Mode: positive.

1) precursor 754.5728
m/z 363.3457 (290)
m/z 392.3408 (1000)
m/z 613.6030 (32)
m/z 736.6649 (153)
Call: Composition C43H81NO7P+; not identified further. Class: Glycerophospholipids. A better scan would help confirm this. Estimated probability 0.94. tR 1345 s.

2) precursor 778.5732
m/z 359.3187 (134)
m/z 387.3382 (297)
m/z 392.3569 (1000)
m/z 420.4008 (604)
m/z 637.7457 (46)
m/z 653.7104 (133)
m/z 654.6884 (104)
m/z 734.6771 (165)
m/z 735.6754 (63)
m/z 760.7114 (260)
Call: Tentative composition C45H81NO7P+. tR 1345 s.
Peak formulas, by exact mass: 359.3187 = C24H41NO+•

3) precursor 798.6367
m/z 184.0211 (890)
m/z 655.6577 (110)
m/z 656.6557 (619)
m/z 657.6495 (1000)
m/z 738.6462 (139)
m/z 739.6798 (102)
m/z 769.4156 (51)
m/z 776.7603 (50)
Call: Tentative composition C46H89NO7P+. A better scan would help confirm this. tR 1347 s.

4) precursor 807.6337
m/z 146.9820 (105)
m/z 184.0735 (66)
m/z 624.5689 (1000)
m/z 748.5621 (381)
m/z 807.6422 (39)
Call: A weak lead: SM 40:2;O2, C45H89N2O6P, [M+Na]+. Estimated probability 0.51. tR 1347 s.
Peak formulas, by exact mass: 146.9820 = C2H5NaO4P+; 748.5621 = C42H80NNaO6P+ loss of C3H9N; 807.6422 = precursor

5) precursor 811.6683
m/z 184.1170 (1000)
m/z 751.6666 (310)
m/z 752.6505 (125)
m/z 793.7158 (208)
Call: Tentative composition C47H92N2O6P+. A better scan would help confirm this. Much of the strong signal is not assigned to this ion. tR 1349 s.

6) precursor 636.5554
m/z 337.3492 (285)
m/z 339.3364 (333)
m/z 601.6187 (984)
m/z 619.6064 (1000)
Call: Tentative composition C39H74NO5+. A better scan would help confirm this. Much of the strong signal is not assigned to this ion. tR 1349 s.

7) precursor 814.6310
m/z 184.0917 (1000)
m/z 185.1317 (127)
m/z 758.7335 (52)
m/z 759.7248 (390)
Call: Tentative composition C46H89NO8P+. A better scan would help confirm this. Much of the strong signal is not assigned to this ion. tR 1350 s.

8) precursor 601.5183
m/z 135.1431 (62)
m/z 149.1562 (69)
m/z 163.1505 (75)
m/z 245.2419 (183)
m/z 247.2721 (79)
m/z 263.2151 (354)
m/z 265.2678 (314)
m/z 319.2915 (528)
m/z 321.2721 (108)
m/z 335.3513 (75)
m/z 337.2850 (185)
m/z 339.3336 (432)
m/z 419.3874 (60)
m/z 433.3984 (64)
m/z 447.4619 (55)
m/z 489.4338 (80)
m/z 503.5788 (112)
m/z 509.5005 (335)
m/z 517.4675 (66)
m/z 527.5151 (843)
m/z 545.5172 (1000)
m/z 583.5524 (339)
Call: Tentative composition C39H69O4+. A better scan would help confirm this. tR 1352 s.

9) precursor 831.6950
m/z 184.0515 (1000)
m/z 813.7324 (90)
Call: Ion C47H96N2O7P+, likely [M+H]+ of C47H95N2O7P; structure open. A better scan would help confirm this. Estimated probability 0.78. tR 1352 s.

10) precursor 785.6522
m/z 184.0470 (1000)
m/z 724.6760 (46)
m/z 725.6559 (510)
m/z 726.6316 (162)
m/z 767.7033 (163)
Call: Tentative composition C45H90N2O6P+. A better scan would help confirm this. tR 1354 s.

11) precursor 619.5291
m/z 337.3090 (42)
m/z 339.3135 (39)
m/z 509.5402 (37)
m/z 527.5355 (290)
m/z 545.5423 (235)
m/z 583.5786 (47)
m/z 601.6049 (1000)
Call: Likely inorganic or metal-containing ion. Estimated probability 0.80. tR 1355 s.

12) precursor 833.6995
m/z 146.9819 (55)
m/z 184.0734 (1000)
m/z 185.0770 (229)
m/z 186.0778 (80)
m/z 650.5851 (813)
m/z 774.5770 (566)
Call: Tentative composition C47H96N2O7P+. What was isolated is the M+2 isotope of that ion. Estimated probability 0.72. tR 1355 s.

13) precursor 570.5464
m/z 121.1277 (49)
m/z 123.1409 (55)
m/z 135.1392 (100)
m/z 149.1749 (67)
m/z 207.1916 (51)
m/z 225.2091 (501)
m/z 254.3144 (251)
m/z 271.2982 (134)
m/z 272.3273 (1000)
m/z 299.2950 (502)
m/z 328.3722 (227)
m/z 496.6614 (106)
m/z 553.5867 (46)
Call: Tentative composition C35H72NO4+. A better scan would help confirm this. tR 1362 s.

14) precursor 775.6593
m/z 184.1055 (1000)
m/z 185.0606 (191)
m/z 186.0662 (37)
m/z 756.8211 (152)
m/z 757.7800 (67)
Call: Tentative composition C44H90N2O6P+. What was isolated is the M+2 isotope of that ion. tR 1362 s.

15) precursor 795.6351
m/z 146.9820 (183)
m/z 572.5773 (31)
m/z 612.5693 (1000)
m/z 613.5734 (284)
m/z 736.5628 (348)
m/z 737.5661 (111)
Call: Ion C44H89N2NaO6P+, likely [M+Na]+ of C44H89N2O6P; structure open. Class: Sphingolipids. Estimated probability 0.78. tR 1362 s.
Peak formulas, by exact mass: 146.9820 = C2H5NaO4P+; 736.5628 = C41H80NNaO6P+ loss of C3H9N

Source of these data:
Organism or sample type: Homo sapiens
Mass spectrometer: LTQ Velos ETD
This injection: clinical group: reference population, no known metabolic disease; material: blood plasma; method: LC-MS/MS lipidomics positive mode
Project: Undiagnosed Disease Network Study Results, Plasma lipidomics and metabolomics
